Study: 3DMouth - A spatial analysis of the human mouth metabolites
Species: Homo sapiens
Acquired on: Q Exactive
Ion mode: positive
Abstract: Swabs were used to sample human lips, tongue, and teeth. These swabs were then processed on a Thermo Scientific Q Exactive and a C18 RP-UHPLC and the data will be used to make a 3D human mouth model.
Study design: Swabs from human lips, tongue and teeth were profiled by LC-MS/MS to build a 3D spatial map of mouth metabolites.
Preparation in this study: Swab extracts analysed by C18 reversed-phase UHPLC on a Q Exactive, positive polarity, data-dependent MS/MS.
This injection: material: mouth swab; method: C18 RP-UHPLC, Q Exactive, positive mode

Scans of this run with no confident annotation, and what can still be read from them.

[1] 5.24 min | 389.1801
# W (≤ 4 %)
101.0600, 174.0840, 261.1327
# M (4–15 %)
83.0496 [C5H7O+], 127.0754 [C7H11O2+], 129.0546 [C6H9O3+], 149.0232 [C8H5O3+], 156.0734, 345.1540 [C16H25O8+ loss of C2H4O]
# S (15–50 %)
111.0442 [C6H7O2+], 173.0807, 217.1067 [C10H17O5+ loss of C8H12O4], 389.1799 [C18H29O9+ (precursor)]
# Vs (> 50 %)
155.0701
Assignment: [M+H]+ of C18H28O9; best candidate, uncertain: 1,4,7,14,17-pentaoxacyclotricosane-8,13,18,23-tetrone, O=C1CCCCC(=O)OCCOC(=O)CCCCC(=O)OCCOCCO1. (p = 0.65).
Chance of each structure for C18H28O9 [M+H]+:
1,4,7,14,17-pentaoxacyclotricosane-8,13,18,23-tetrone, O=C1CCCCC(=O)OCCOC(=O)CCCCC(=O)OCCOCCO1: 65%
something else: 35%

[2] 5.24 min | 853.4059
# M (4–15 %)
83.0496 [C5H7O+], 115.0754 [C6H11O2+], 129.0546 [C6H9O3+], 156.0734, 161.0806 [C7H13O4+], 261.1329 [C12H21O6+], 389.1799 [C18H29O9+], 403.1955 [C19H31O9+], 433.2061 [C20H33O10+]
# S (15–50 %)
111.0442 [C6H7O2+], 173.0806, 187.0962 [C9H15O4+], 217.1067 [C10H17O5+]
# Vs (> 50 %)
155.0701
Assignment: Ion formula probably C39H65O20+. (p = 0.54).
Chance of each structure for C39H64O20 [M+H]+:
COC(=O)CCCCC(=O)OCCOCCOC(=O)CCCCC(=O)OCCOCCOC(=O)CCCCC(=O)OCCOCCOC(=O)CCCCC(=O)OCCO (in silico): 11%
something else: 89%

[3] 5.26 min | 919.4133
# W (≤ 4 %)
155.0720, 399.1718, 473.1967, 543.2502, 615.2739 [C22H47O19+], 689.3116 [C25H53O21+], 759.3571, 831.3770
# Vs (> 50 %)
919.4128 [C41H68NaO21+ (precursor)]
Assignment: Ion C41H68NaO21+, likely [M+Na]+ of C41H68O21; structure open. This ion alone may not settle the call. (p = 0.84)
